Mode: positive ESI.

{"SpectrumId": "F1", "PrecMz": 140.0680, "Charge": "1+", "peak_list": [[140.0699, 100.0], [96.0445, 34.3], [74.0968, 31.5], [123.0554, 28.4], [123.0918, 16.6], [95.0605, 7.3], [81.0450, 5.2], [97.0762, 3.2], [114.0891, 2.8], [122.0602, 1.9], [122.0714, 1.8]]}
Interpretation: Small ions: 96.0445 C5H6NO+, 95.0605 C5H7N2+, 81.0450 C4H5N2+. tR 15 s.

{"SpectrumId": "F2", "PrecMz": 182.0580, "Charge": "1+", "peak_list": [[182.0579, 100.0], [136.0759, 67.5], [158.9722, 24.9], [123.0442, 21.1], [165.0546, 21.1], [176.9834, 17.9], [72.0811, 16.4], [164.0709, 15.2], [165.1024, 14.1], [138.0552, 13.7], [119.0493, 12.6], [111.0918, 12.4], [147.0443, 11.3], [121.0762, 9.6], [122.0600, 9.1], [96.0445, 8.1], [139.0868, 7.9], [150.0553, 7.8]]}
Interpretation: Ion formula probably C7H13KNO2+. This ion alone may not settle the call. tR 17 s.

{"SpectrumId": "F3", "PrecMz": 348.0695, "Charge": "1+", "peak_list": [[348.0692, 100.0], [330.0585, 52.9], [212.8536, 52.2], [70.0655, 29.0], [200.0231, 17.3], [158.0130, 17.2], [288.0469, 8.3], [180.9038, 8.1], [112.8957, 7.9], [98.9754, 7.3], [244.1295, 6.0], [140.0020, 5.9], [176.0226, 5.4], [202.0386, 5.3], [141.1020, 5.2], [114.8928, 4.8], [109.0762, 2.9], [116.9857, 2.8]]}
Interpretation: Ion formula probably C10H15N5O7P+. A better scan would help confirm this. tR 17 s.

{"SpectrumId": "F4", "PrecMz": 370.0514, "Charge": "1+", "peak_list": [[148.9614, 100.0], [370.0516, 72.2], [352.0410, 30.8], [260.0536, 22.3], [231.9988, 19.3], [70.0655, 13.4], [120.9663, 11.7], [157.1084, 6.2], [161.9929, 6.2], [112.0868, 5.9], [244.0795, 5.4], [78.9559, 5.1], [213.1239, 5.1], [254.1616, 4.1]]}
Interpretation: Ion formula C11H18KNNaO9+; adduct and structure open. This ion alone may not settle the call. tR 18 s.

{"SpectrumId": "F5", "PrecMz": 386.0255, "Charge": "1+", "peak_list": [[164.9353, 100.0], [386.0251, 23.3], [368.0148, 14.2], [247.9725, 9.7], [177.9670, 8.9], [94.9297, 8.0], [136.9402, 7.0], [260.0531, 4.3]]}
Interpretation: Likely inorganic or metal-containing ion. (p = 0.80). tR 18 s.

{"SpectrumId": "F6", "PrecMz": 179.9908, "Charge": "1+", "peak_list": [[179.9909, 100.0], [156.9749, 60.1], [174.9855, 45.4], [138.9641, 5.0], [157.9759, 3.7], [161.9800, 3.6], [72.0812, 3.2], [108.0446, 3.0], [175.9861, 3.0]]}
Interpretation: Likely inorganic or metal-containing ion. (p = 0.80). tR 18 s.

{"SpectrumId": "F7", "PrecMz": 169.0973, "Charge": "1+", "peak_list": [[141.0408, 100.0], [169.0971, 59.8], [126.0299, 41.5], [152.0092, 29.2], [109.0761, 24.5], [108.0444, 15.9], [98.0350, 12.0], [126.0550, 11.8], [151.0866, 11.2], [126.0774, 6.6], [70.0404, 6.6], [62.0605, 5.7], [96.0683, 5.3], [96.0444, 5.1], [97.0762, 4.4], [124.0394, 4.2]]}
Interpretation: Ion formula C8H13N2O2+; adduct and structure open. tR 19 s.

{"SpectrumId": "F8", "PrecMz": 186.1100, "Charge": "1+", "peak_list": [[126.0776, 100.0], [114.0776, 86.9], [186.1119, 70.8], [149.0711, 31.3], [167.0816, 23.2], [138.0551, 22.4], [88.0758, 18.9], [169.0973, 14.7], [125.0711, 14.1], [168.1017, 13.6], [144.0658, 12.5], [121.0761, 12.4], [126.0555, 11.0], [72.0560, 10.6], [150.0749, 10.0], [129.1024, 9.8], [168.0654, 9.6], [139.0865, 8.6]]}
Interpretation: Small ions: 129.1024 C6H13N2O+, 126.0555 C6H8NO2+, 125.0711 C6H9N2O+, 88.0758 C4H10NO+. tR 19 s.

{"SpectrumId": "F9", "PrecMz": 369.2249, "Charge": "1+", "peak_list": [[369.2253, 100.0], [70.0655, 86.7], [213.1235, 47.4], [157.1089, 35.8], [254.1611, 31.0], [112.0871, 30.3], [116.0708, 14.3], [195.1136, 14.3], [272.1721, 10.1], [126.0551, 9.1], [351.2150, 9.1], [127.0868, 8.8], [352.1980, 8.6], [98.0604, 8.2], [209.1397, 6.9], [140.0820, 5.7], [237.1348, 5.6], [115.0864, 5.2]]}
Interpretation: Likely H-arg-pro-pro-oh sulfate salt, NC(N)=NCCCC(N)C(=O)N1CCCC1C(=O)N1CCCC1C(=O)O or a close isomer (C16H28N6O4, [M+H]+). (p = 0.75). tR 20 s.
Annotated peaks: 70.0655 C4H8N+; 98.0604 C5H8NO+; 112.0871 C5H10N3+; 115.0864 C5H11N2O+; 116.0708 C5H10NO2+; 126.0551 C6H8NO2+; 127.0868 C6H11N2O+; 140.0820 C6H10N3O+; 157.1089 C6H13N4O+; 195.1136 C10H15N2O2+; 209.1397 C10H17N4O+; 213.1235 C10H17N2O3+; 237.1348 C11H17N4O2+; 254.1611 C11H20N5O2+; 272.1721 C11H22N5O3+; 351.2150 C16H27N6O3+; 352.1980 C16H26N5O4+; 369.2253 C16H29N6O4+ (precursor)
Structure candidates for C16H28N6O4 [M+H]+, most likely first: H-arg-pro-pro-oh sulfate salt, NC(N)=NCCCC(N)C(=O)N1CCCC1C(=O)N1CCCC1C(=O)O (75%); something else (25%)

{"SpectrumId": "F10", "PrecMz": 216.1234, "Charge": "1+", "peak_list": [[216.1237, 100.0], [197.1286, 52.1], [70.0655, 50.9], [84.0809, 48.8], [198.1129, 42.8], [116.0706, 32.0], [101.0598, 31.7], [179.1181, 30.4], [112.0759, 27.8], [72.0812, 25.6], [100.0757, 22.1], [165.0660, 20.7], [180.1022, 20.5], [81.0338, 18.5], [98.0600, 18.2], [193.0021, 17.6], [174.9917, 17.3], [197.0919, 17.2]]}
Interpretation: C10H18NO4+; most likely C10H17NO4 as [M+H]+. No structure assigned. Likely class: Carboxylic acids and derivatives. (p = 0.94). tR 21 s.
Annotated peaks: 70.0655 C4H8N+; 72.0812 C4H10N+; 81.0338 C5H5O+; 84.0809 C5H10N+; 98.0600 C5H8NO+; 100.0757 C5H10NO+; 101.0598 C5H9O2+; 112.0759 C6H10NO+; 116.0706 C5H10NO2+; 180.1022 C10H14NO2+; 198.1129 C10H16NO3+; 216.1237 C10H18NO4+ (precursor)

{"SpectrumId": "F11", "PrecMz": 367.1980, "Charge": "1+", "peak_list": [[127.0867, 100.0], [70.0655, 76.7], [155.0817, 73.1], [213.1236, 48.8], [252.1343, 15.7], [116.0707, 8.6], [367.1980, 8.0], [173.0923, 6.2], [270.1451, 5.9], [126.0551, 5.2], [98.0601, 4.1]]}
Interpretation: Tentatively NCC(=O)N1CCCC1C(=O)N1CCCC1C(=O)N1CCCC1C(=O)O or a related isomer (C17H26N4O5, [M+H]+). (p = 0.65). tR 22 s.
Annotated peaks: 70.0655 C4H8N+; 98.0601 C5H8NO+; 116.0707 C5H10NO2+; 126.0551 C6H8NO2+; 127.0867 C6H11N2O+; 155.0817 C7H11N2O2+; 173.0923 C7H13N2O3+; 213.1236 C10H17N2O3+; 252.1343 C12H18N3O3+; 270.1451 C12H20N3O4+; 367.1980 C17H27N4O5+ (precursor)
Structure candidates for C17H26N4O5 [M+H]+, most likely first: NCC(=O)N1CCCC1C(=O)N1CCCC1C(=O)N1CCCC1C(=O)O (65%); something else (35%)

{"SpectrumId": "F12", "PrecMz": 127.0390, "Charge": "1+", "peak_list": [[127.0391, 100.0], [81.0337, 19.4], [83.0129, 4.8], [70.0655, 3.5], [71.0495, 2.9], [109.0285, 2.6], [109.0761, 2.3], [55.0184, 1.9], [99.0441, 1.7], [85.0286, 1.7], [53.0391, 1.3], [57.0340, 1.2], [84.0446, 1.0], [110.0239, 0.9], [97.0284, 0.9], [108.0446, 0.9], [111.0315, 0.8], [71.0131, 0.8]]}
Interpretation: Precursor loses H2O to 109.0285, CH2O2 to 81.0337. Small ions: 109.0285 C6H5O2+, 99.0441 C5H7O2+, 85.0286 C4H5O2+, 83.0129 C4H3O2+, 81.0337 C5H5O+, 71.0495 C4H7O+, 57.0340 C3H5O+, 55.0184 C3H3O+, 53.0391 C4H5+. tR 22 s.

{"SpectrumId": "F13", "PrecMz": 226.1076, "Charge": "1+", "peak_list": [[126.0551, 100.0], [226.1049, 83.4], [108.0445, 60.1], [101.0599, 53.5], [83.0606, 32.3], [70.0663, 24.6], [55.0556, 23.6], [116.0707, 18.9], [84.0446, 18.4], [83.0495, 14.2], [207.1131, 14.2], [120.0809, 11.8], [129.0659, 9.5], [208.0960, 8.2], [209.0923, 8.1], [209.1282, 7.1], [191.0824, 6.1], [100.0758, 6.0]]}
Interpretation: Tentative formulas, best first: C11H16NO4+ 0.82. The first would be C11H15NO4 as [M+H]+. Under C11H16NO4+: fragment formulas: 126.0551 C6H8NO2+, 120.0809 C8H10N+, 116.0707 C5H10NO2+, 108.0445 C6H6NO+, 101.0599 C5H9O2+, 100.0758 C5H10NO+, 84.0446 C4H6NO+, 83.0495 C5H7O+. tR 24 s.

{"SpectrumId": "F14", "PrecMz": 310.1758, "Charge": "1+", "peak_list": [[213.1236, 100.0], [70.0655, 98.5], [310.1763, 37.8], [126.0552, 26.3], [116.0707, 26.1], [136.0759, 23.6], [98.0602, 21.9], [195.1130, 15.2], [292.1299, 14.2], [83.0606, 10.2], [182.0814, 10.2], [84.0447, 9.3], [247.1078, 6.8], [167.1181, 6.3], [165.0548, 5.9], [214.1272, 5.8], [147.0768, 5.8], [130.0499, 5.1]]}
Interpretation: Likely Pro-Pro-Pro, O=C(O)C1CCCN1C(=O)C1CCCN1C(=O)C1CCCN1 or a close isomer (C15H23N3O4, [M+H]+). (p = 0.72). tR 24 s.
Annotated peaks: 70.0655 C4H8N+; 83.0606 C4H7N2+; 84.0447 C4H6NO+; 98.0602 C5H8NO+; 116.0707 C5H10NO2+; 126.0552 C6H8NO2+; 130.0499 C5H8NO3+; 136.0759 C8H10NO+; 147.0768 C5H11N2O3+; 165.0548 C9H9O3+; 167.1181 C9H15N2O+; 182.0814 C9H12NO3+; 195.1130 C10H15N2O2+; 213.1236 C10H17N2O3+; 247.1078 C13H15N2O3+; 310.1763 C15H24N3O4+ (precursor)
Structure candidates for C15H23N3O4 [M+H]+, most likely first: Pro-Pro-Pro, O=C(O)C1CCCN1C(=O)C1CCCN1C(=O)C1CCCN1 (72%); something else (28%)

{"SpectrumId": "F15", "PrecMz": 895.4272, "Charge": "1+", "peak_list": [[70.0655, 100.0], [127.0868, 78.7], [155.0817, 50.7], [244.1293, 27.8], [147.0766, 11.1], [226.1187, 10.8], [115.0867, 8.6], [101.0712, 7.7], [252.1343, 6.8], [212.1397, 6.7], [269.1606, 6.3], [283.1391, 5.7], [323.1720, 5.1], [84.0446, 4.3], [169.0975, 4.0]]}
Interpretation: Ion formula probably C37H59N12O14+. (p = 0.62). tR 25 s.
Annotated peaks: 70.0655 C4H8N+; 84.0446 C4H6NO+; 101.0712 C4H9N2O+; 115.0867 C5H11N2O+; 127.0868 C6H11N2O+; 147.0766 C5H11N2O3+; 155.0817 C7H11N2O2+; 169.0975 C8H13N2O2+; 212.1397 C10H18N3O2+; 226.1187 C10H16N3O3+; 244.1293 C10H18N3O4+; 252.1343 C12H18N3O3+

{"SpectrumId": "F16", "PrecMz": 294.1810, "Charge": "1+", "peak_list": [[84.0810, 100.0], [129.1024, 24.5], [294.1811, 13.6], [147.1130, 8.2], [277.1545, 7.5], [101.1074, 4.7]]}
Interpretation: Tentatively Lysylphenylalanine, NCCCCC(N)C(=O)NC(Cc1ccccc1)C(=O)O or a related isomer (C15H23N3O3, [M+H]+). (p = 0.59). tR 26 s.
Annotated peaks: 84.0810 C5H10N+; 101.1074 C5H13N2+; 129.1024 C6H13N2O+; 147.1130 C6H15N2O2+; 277.1545 C15H21N2O3+; 294.1811 C15H24N3O3+ (precursor)
Structure candidates for C15H23N3O3 [M+H]+, most likely first: Lysylphenylalanine, NCCCCC(N)C(=O)NC(Cc1ccccc1)C(=O)O (59%); phenylalanyllysine, NCCCCC(NC(=O)C(N)Cc1ccccc1)C(=O)O (6%); something else (35%)

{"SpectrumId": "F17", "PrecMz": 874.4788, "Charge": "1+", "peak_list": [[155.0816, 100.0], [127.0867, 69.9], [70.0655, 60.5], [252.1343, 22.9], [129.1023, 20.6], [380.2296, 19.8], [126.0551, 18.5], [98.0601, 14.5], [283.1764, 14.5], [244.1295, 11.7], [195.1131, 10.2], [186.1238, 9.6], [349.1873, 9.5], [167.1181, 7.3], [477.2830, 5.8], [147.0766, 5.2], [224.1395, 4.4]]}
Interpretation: C40H64N11O11+; most likely C40H63N11O11 as [M+H]+. No structure assigned. (p = 0.86). tR 27 s.
Annotated peaks: 70.0655 C4H8N+; 98.0601 C5H8NO+; 126.0551 C6H8NO2+; 127.0867 C6H11N2O+; 129.1023 C6H13N2O+; 147.0766 C5H11N2O3+; 155.0816 C7H11N2O2+; 167.1181 C9H15N2O+; 186.1238 C8H16N3O2+; 195.1131 C10H15N2O2+; 224.1395 C11H18N3O2+; 244.1295 C10H18N3O4+; 252.1343 C12H18N3O3+
Structure candidates for C40H63N11O11 [M+H]+, most likely first: NCCCCC(NC(=O)CNC(=O)C1CCCN1C(=O)C1CCCN1C(=O)C1CCCN1C(=O)C1CCCN1C(=O)CN)C(=O)N1CCCC1C(=O)NC(CCC(N)=O)C(=O)O (in silico) (14%); something else (86%)

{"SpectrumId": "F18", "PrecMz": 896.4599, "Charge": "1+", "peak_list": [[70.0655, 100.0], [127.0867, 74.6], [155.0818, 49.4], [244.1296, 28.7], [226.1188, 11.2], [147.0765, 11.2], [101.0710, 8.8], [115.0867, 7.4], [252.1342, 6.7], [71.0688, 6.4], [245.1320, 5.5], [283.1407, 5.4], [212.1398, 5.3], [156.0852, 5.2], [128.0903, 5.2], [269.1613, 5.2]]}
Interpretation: C40H63N11NaO11+; most likely C40H63N11O11 as [M+Na]+. No structure assigned. This ion alone may not settle the call. (p = 0.79). tR 29 s.
Annotated peaks: 70.0655 C4H8N+; 101.0710 C4H9N2O+; 115.0867 C5H11N2O+; 127.0867 C6H11N2O+; 147.0765 C5H11N2O3+; 155.0818 C7H11N2O2+; 212.1398 C10H18N3O2+; 226.1188 C10H16N3O3+; 252.1342 C12H18N3O3+; 269.1613 C12H21N4O3+

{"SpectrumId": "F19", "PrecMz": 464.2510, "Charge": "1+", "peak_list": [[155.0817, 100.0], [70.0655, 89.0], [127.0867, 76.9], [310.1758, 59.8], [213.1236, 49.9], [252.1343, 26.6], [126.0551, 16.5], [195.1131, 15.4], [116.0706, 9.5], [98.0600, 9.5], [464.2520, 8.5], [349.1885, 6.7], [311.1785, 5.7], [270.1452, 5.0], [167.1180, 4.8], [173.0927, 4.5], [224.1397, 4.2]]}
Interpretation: Likely NCC(=O)N1CCCC1C(=O)N1CCCC1C(=O)N1CCCC1C(=O)N1CCCC1C(=O)O or a close isomer (C22H33N5O6, [M+H]+). (p = 0.75). tR 34 s.
Annotated peaks: 70.0655 C4H8N+; 98.0600 C5H8NO+; 116.0706 C5H10NO2+; 126.0551 C6H8NO2+; 127.0867 C6H11N2O+; 155.0817 C7H11N2O2+; 167.1180 C9H15N2O+; 173.0927 C7H13N2O3+; 195.1131 C10H15N2O2+; 213.1236 C10H17N2O3+; 224.1397 C11H18N3O2+; 252.1343 C12H18N3O3+; 270.1452 C12H20N3O4+; 310.1758 C15H24N3O4+; 349.1885 C17H25N4O4+; 464.2520 C22H34N5O6+ (precursor)
Structure candidates for C22H33N5O6 [M+H]+, most likely first: NCC(=O)N1CCCC1C(=O)N1CCCC1C(=O)N1CCCC1C(=O)N1CCCC1C(=O)O (75%); something else (25%)

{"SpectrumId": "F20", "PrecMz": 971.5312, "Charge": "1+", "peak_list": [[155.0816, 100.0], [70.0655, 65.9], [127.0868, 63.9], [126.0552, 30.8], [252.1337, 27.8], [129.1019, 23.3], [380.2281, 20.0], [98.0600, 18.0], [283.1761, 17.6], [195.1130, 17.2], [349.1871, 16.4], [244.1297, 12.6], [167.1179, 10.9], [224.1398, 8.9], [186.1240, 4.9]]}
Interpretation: Ion formula probably C45H71N12O12+. (p = 0.70). tR 36 s.
Annotated peaks: 70.0655 C4H8N+; 98.0600 C5H8NO+; 126.0552 C6H8NO2+; 127.0868 C6H11N2O+; 129.1019 C6H13N2O+; 155.0816 C7H11N2O2+; 167.1179 C9H15N2O+; 186.1240 C8H16N3O2+; 195.1130 C10H15N2O2+; 224.1398 C11H18N3O2+; 252.1337 C12H18N3O3+
Structure candidates for C45H70N12O12 [M+H]+, most likely first: NCCCCC(NC(=O)CNC(=O)C1CCCN1C(=O)C1CCCN1C(=O)C1CCCN1C(=O)C1CCCN1C(=O)C1CCCN1C(=O)CN)C(=O)N1CCCC1C(=O)NC(CCC(N)=O)C(=O)O (in silico) (11%); something else (89%)

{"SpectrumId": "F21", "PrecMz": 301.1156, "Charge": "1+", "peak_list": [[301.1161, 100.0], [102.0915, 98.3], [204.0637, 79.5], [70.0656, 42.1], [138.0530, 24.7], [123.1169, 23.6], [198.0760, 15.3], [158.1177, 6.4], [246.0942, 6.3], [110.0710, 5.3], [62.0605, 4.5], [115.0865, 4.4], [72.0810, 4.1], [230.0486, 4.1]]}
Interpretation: C14H18N2NaO4+; most likely C14H18N2O4 as [M+Na]+. No structure assigned. (p = 0.80). tR 38 s.
Annotated peaks: 62.0605 C2H8NO+; 70.0656 C4H8N+; 72.0810 C4H10N+; 102.0915 C5H12NO+; 115.0865 C5H11N2O+; 123.1169 C9H15+; 138.0530 C5H9NNaO2+; 158.1177 C8H16NO2+; 198.0760 C9H12NO4+; 204.0637 C9H11NNaO3+; 301.1161 C14H18N2NaO4+ (precursor)
Structure candidates for C14H18N2O4 [M+Na]+, most likely first: prolyltyrosine, O=C(O)C(Cc1ccc(O)cc1)NC(=O)C1CCCN1 (48%); tyrosyl-proline, NC(Cc1ccc(O)cc1)C(=O)N1CCCC1C(=O)O (4%); something else (48%)

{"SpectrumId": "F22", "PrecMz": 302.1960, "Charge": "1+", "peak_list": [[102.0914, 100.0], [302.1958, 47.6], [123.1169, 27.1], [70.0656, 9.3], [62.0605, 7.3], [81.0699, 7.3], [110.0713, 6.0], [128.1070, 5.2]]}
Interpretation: [M+H]+ of C15H27NO5; best candidate, uncertain: CC1(C)CC(OC(=O)CCC(=O)O)CC(C)(C)N1CCO. (p = 0.64). tR 39 s.
Annotated peaks: 62.0605 C2H8NO+; 70.0656 C4H8N+; 81.0699 C6H9+; 102.0914 C5H12NO+; 123.1169 C9H15+; 128.1070 C7H14NO+; 302.1958 C15H28NO5+ (precursor)
Structure candidates for C15H27NO5 [M+H]+, most likely first: CC1(C)CC(OC(=O)CCC(=O)O)CC(C)(C)N1CCO (64%); CC1(C)CC(O)CC(C)(C)N1CCOC(=O)CCC(=O)O (5%); CCON1C(C)(C)CC(OC(=O)CCC(=O)O)CC1(C)C (4%); CC(O)N1C(C)(C)CC(OC(=O)CCC(=O)O)CC1(C)C (3%); something else (24%)

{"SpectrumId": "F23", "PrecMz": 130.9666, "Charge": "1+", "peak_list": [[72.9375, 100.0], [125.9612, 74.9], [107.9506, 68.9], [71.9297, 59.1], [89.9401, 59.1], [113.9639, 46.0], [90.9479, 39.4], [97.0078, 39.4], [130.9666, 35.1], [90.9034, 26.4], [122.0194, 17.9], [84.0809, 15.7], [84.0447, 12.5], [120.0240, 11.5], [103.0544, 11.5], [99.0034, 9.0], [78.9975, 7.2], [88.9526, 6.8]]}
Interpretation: Likely iron adduct ion: FeC2H5NO2+. (p = 0.97). tR 41 s.

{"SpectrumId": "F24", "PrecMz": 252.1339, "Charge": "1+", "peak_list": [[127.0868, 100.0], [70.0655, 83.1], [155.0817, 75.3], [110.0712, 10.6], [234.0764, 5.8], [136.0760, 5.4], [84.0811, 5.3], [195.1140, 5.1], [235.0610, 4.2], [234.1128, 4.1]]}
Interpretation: Ion formula probably C12H18N3O3+. (p = 0.79). tR 42 s.
Annotated peaks: 70.0655 C4H8N+; 84.0811 C5H10N+; 110.0712 C5H8N3+; 127.0868 C6H11N2O+; 136.0760 C8H10NO+; 155.0817 C7H11N2O2+; 195.1140 C10H15N2O2+
Structure candidates for C12H19N3O4 [M+H-H2O]+, most likely first: Gly-Pro-Pro, NCC(=O)N1CCCC1C(=O)N1CCCC1C(=O)O (30%); something else (70%)

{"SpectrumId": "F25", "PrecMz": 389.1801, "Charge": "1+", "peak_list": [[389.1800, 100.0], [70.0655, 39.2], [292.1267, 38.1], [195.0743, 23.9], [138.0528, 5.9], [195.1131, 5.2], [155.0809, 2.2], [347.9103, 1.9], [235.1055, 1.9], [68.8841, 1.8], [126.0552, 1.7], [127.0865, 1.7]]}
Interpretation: Tentatively NCC(=O)N1CCCC1C(=O)N1CCCC1C(=O)N1CCCC1C(=O)O or a related isomer (C17H26N4O5, [M+Na]+). (p = 0.52). tR 42 s.
Annotated peaks: 70.0655 C4H8N+; 126.0552 C6H8NO2+; 127.0865 C6H11N2O+; 138.0528 C5H9NNaO2+; 155.0809 C7H11N2O2+; 195.0743 C7H12N2NaO3+; 195.1131 C10H15N2O2+; 235.1055 C10H16N2NaO3+; 292.1267 C12H19N3NaO4+; 389.1800 C17H26N4NaO5+ (precursor)
Structure candidates for C17H26N4O5 [M+Na]+, most likely first: NCC(=O)N1CCCC1C(=O)N1CCCC1C(=O)N1CCCC1C(=O)O (52%); something else (48%)

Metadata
Source: Homo sapiens
Instrument: Q Exactive
Sample: extract: 80% methanol; time: 19:00 h; material: saliva
Project: SEED - Saliva Dataset
Accession: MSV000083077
